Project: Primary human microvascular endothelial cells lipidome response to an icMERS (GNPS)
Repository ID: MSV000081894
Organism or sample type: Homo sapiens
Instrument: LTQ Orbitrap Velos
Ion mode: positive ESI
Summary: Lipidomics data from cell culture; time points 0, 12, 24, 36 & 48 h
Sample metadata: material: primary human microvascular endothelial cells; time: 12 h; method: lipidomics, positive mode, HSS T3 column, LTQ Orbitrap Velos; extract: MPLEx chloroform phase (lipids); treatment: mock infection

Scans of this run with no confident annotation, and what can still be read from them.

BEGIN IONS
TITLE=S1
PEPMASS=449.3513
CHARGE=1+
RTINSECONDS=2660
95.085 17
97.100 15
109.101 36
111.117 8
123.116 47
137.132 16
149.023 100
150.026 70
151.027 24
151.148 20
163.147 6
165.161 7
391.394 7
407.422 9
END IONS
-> Small ions: 163.147 C12H19+, 151.148 C11H19+, 137.132 C10H17+, 123.116 C9H15+, 111.117 C8H15+, 109.101 C8H13+, 97.100 C7H13+, 95.085 C7H11+. No formula scored well. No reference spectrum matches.

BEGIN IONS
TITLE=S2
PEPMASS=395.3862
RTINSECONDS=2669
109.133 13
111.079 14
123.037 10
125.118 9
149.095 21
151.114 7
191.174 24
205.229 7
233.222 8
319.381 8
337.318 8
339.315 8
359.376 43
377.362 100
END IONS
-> Ion formula C26H51O2+; adduct and structure open. A better scan would help confirm this. Much of the strong signal is not assigned to this ion.

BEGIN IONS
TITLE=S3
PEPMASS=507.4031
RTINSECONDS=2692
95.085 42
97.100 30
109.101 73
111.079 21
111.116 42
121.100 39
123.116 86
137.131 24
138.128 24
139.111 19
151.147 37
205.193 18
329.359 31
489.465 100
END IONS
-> Small ions: 151.147 C11H19+, 139.111 C9H15O+, 137.131 C10H17+, 123.116 C9H15+, 121.100 C9H13+, 111.116 C8H15+, 109.101 C8H13+, 97.100 C7H13+, 95.085 C7H11+. No formula scored well. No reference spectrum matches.

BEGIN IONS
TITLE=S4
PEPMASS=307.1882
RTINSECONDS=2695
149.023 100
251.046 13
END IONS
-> Likely formula C18H26O4 ([M+H]+, ion C18H27O4+). Likely class: Benzene and substituted derivatives. Confidence 1.00.
Peak assignments: 149.023 = C8H5O3+
Possible structures for C18H26O4 [M+H]+ (probability): Dipentyl phthalate, CCCCCOC(=O)c1ccccc1C(=O)OCCCCC 0.30 | Diisopentyl phthalate, CC(C)CCOC(=O)c1ccccc1C(=O)OCCC(C)C 0.04 | 1-O-butyl 2-O-hexyl benzene-1,2-dicarboxylate, CCCCCCOC(=O)c1ccccc1C(=O)OCCCC 0.03 | none of these 0.63

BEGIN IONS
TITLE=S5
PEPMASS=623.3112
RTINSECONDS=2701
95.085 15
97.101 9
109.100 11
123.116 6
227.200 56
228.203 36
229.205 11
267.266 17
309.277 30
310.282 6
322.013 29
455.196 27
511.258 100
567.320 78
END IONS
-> Small ions: 123.116 C9H15+, 109.100 C8H13+, 97.101 C7H13+, 95.085 C7H11+. No formula scored well. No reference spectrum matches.

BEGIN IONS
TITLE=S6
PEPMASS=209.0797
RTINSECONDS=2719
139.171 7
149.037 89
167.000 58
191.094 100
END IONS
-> Tentative composition C11H13O4+. A better scan would help confirm this. Much of the strong signal is not assigned to this ion.

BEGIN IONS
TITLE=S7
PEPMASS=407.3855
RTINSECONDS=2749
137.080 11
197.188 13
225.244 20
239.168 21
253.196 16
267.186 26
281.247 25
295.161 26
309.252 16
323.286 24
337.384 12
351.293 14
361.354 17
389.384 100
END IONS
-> Ion formula C27H51O2+; adduct and structure open. A better scan would help confirm this. Much of the strong signal is not assigned to this ion.

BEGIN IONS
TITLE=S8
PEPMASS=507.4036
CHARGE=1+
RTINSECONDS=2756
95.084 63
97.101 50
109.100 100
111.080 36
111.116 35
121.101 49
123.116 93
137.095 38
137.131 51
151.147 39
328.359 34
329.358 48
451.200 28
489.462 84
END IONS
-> Small ions: 151.147 C11H19+, 137.131 C10H17+, 123.116 C9H15+, 121.101 C9H13+, 111.116 C8H15+, 111.080 C7H11O+, 109.100 C8H13+, 97.101 C7H13+, 95.084 C7H11+. No formula scored well. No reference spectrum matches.

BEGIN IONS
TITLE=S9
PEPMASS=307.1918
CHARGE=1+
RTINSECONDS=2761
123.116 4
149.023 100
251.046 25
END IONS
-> Ranked ion formulas (unconfirmed): C15H31O4S+, score 0.40. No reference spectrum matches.

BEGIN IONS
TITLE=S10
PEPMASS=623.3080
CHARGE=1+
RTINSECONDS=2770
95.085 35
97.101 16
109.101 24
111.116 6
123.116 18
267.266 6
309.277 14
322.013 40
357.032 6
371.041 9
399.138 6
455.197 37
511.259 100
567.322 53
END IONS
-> Small ions: 123.116 C9H15+, 111.116 C8H15+, 109.101 C8H13+, 97.101 C7H13+, 95.085 C7H11+. No formula scored well. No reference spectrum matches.

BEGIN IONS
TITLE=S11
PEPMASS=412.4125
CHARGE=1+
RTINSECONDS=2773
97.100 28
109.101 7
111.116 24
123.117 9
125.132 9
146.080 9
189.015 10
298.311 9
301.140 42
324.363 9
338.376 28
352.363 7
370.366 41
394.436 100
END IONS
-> Mass differences fit C3H6 to 370.366. Small ions: 146.080 C6H12NO3+, 125.132 C9H17+, 123.117 C9H15+, 111.116 C8H15+, 109.101 C8H13+, 97.100 C7H13+. No formula scored well. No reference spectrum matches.

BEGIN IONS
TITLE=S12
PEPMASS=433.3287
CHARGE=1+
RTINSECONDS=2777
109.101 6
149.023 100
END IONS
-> Likely formula C27H44O4 ([M+H]+, ion C27H45O4+). Likely class: Benzene and substituted derivatives. Confidence 0.86.
Peak assignments: 109.101 = C8H13+ | 149.023 = C8H5O3+

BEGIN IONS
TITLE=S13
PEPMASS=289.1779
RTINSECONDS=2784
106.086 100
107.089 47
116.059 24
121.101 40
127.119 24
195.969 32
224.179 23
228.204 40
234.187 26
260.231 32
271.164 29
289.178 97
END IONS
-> Tentative composition C18H25O3+.

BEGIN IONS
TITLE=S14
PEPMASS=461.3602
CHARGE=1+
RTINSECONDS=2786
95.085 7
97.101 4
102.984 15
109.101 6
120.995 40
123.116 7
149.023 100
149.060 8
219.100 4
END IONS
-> Tentative composition C29H49O4+. The call may need more than this one scan. Confidence 0.56.
Peak assignments: 95.085 = C7H11+ | 97.101 = C7H13+ | 109.101 = C8H13+ | 123.116 = C9H15+ | 149.023 = C8H5O3+ | 149.060 = C9H9O2+ | 219.100 = C13H15O3+
Possible structures for C29H48O4 [M+H]+ (probability): 1-O-decyl 2-O-undecyl benzene-1,2-dicarboxylate, CCCCCCCCCCCOC(=O)c1ccccc1C(=O)OCCCCCCCCCC 0.17 | 2-henicosoxycarbonylbenzoic acid, CCCCCCCCCCCCCCCCCCCCCOC(=O)c1ccccc1C(=O)O 0.06 | none of these 0.77

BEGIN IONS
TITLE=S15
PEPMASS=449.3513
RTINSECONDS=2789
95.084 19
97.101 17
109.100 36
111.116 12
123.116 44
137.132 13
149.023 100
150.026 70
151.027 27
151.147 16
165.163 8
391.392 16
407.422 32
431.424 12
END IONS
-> Small ions: 165.163 C12H21+, 151.147 C11H19+, 137.132 C10H17+, 123.116 C9H15+, 111.116 C8H15+, 109.100 C8H13+, 97.101 C7H13+, 95.084 C7H11+. No formula scored well. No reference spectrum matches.

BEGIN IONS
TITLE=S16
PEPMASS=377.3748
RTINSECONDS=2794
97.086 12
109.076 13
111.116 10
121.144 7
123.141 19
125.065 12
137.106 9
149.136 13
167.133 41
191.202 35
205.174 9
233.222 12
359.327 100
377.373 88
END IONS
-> Small ions: 137.106 C8H13N2+, 111.116 C8H15+, 109.076 C6H9N2+. No formula scored well. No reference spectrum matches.

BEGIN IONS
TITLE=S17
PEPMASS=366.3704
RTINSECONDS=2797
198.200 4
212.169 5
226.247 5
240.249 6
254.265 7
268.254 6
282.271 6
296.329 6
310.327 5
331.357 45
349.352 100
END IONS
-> Tentative composition C24H48NO+. Much of the strong signal is not assigned to this ion.

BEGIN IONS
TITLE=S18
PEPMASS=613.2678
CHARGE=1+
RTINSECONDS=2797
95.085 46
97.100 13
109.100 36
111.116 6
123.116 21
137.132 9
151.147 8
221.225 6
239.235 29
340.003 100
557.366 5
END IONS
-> Small ions: 151.147 C11H19+, 137.132 C10H17+, 123.116 C9H15+, 111.116 C8H15+, 109.100 C8H13+, 97.100 C7H13+, 95.085 C7H11+. Ranked ion formulas (unconfirmed): C27H41N4O12+, score 0.08. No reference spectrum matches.

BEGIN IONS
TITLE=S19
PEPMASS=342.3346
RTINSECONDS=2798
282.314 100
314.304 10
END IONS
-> Likely formula C21H43NO2 ([M+H]+, ion C21H44NO2+). Confidence 0.85.
Peak assignments: 282.314 = C19H40N+ (loss of C2H4O2) | 314.304 = C19H40NO2+ (loss of C2H4)
Possible structures for C21H43NO2 [M+H]+ (probability): 3-(octadecylamino)propanoic acid, CCCCCCCCCCCCCCCCCCNCCC(=O)O 0.28 | none of these 0.72

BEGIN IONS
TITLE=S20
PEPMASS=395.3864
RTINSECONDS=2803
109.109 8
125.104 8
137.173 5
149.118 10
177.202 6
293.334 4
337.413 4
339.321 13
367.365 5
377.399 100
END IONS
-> Ion formula C26H51O2+; adduct and structure open. A better scan would help confirm this. Much of the strong signal is not assigned to this ion.

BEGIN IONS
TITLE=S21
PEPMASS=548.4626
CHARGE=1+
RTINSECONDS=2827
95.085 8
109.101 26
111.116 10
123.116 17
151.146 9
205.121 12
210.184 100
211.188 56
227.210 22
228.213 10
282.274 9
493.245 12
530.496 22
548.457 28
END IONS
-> Tentative composition C34H62NO4+. A better scan would help confirm this. Confidence 0.61.
Peak assignments: 95.085 = C7H11+ | 109.101 = C8H13+ | 111.116 = C8H15+ | 123.116 = C9H15+ | 205.121 = C13H17O2+ | 210.184 = C13H24NO+

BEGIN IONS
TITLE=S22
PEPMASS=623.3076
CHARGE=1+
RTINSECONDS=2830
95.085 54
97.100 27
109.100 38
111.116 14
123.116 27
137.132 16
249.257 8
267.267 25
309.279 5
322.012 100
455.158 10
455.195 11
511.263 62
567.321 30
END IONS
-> Small ions: 137.132 C10H17+, 123.116 C9H15+, 111.116 C8H15+, 109.100 C8H13+, 97.100 C7H13+, 95.085 C7H11+. No formula scored well. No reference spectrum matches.

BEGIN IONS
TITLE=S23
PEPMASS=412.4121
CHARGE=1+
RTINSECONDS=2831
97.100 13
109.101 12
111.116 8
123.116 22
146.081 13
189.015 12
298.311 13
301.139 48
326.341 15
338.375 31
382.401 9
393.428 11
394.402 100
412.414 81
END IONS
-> Tentative composition C26H54NO2+. A better scan would help confirm this. Confidence 0.78.
Peak assignments: 97.100 = C7H13+ | 109.101 = C8H13+ | 111.116 = C8H15+ | 123.116 = C9H15+ | 326.341 = C21H44NO+ (loss of C5H10O) | 338.375 = C23H48N+ (loss of C3H6O2) | 382.401 = C25H52NO+ (loss of CH2O) | 394.402 = C26H52NO+ (loss of H2O) | 412.414 = C26H54NO2+ (precursor)

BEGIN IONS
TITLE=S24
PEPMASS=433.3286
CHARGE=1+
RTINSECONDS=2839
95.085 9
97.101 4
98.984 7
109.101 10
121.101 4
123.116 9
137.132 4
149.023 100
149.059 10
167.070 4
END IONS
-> Likely formula C27H44O4 ([M+H]+, ion C27H45O4+). Likely class: Benzene and substituted derivatives. Confidence 0.84.
Peak assignments: 95.085 = C7H11+ | 97.101 = C7H13+ | 109.101 = C8H13+ | 121.101 = C9H13+ | 123.116 = C9H15+ | 137.132 = C10H17+ | 149.023 = C8H5O3+ | 149.059 = C9H9O2+ | 167.070 = C9H11O3+

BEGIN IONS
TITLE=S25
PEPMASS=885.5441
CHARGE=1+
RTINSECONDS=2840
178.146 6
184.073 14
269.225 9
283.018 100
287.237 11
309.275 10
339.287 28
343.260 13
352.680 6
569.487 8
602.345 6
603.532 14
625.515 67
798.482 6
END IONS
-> Tentative composition C47H82O13P+. A better scan would help confirm this.

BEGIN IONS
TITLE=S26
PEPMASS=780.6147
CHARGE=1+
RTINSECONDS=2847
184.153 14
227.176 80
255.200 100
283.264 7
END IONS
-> Ion formula C42H86NO11+; adduct and structure open. A better scan would help confirm this.

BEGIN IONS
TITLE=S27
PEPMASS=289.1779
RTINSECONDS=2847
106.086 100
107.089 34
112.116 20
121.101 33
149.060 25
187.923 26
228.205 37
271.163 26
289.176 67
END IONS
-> Tentative composition C18H25O3+. Another ion of the same compound would help confirm this.

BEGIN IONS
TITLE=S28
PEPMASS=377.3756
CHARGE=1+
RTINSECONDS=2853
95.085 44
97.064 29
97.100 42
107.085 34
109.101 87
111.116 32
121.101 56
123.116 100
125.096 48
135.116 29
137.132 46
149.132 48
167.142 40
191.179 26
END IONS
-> Tentative composition C26H49O+. Confidence 0.81.
Peak assignments: 95.085 = C7H11+ | 97.064 = C6H9O+ | 97.100 = C7H13+ | 107.085 = C8H11+ | 109.101 = C8H13+ | 111.116 = C8H15+ | 121.101 = C9H13+ | 123.116 = C9H15+ | 125.096 = C8H13O+ | 135.116 = C10H15+ | 137.132 = C10H17+ | 149.132 = C11H17+ | 167.142 = C11H19O+ | 191.179 = C14H23+

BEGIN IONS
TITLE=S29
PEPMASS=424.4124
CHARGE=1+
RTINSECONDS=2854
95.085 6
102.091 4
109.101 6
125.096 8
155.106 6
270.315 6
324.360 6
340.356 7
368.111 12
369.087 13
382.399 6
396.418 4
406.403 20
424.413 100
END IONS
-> Tentative composition C27H54NO2+. Another ion of the same compound would help confirm this. Confidence 0.75.
Peak assignments: 95.085 = C7H11+ | 109.101 = C8H13+ | 125.096 = C8H13O+ | 155.106 = C9H15O2+ | 270.315 = C18H40N+ | 324.360 = C22H46N+ | 340.356 = C22H46NO+ (loss of C5H8O) | 396.418 = C26H54NO+ (loss of CO) | 406.403 = C27H52NO+ (loss of H2O) | 424.413 = C27H54NO2+ (precursor)
